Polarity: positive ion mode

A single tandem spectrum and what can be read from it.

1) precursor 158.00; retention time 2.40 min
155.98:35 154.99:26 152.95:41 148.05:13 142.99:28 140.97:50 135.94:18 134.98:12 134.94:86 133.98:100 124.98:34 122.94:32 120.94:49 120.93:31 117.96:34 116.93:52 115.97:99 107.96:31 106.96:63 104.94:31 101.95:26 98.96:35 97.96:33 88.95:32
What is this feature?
Likely inorganic or metal-containing ion. Confidence 0.65.
